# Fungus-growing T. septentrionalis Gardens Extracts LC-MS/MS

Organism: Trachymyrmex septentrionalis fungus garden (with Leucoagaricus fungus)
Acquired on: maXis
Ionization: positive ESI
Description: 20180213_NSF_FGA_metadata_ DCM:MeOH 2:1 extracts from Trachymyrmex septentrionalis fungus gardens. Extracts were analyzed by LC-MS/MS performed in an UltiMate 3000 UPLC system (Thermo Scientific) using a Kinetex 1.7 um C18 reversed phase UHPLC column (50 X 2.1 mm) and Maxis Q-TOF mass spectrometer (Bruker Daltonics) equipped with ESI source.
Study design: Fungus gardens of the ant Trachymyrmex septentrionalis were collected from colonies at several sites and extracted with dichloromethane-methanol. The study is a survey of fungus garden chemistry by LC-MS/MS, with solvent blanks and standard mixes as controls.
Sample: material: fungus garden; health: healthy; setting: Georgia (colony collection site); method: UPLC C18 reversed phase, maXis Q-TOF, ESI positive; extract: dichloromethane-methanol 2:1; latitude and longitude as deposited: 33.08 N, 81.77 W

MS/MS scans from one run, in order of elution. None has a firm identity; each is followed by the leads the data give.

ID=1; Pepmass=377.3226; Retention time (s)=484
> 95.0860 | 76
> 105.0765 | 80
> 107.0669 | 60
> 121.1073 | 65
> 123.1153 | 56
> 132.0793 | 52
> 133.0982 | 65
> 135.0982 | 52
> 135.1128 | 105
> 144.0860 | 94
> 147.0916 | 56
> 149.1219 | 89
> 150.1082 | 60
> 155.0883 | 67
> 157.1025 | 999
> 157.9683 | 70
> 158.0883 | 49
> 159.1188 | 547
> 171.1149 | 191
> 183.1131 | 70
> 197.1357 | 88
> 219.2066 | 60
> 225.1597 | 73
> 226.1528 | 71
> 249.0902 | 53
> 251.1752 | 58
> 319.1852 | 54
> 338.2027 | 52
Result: By mass alone: 157.1025 C12H13+, 147.0916 C9H11N2+, 95.0860 C7H11+. No formula scored well. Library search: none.

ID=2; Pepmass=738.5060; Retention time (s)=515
> 97.0998 | 86
> 120.9671 | 140
> 123.1130 | 69
> 149.1306 | 91
> 157.1292 | 78
> 164.0092 | 557
> 215.1622 | 76
> 263.2419 | 211
> 306.2935 | 77
> 309.1544 | 76
> 326.1353 | 122 <C12H25NO7P+>
> 438.4022 | 71
> 481.3889 | 79 <C29H53O5+>
> 575.4785 | 115
> 575.5316 | 96
> 576.5047 | 175
> 577.5021 | 112
> 597.4875 | 225 <C39H65O4+>
> 598.3566 | 76
> 598.5027 | 140
> 599.5017 | 347 <C39H67O4+>
> 600.5121 | 140
> 601.5101 | 999
> 695.4539 | 72
> 697.4774 | 98 <C39H70O8P+ loss of C2H3N>
> 735.4182 | 75
> 736.5431 | 316
> 738.5115 | 193 <C41H73NO8P+ precursor>
Result: Probably PE 36:5, C41H72NO8P, as [M+H]+.

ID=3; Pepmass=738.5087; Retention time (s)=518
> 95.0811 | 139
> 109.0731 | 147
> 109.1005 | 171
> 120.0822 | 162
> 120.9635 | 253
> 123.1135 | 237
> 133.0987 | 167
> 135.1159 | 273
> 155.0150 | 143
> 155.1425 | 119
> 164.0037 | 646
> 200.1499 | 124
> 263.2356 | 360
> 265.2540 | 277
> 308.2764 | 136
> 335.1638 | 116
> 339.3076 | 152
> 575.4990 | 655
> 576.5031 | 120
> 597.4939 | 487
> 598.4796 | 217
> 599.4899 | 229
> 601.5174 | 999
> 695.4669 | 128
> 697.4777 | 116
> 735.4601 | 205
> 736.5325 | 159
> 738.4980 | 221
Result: Best ion formula, uncertain: C41H73NO8P+. A better scan would help confirm this.
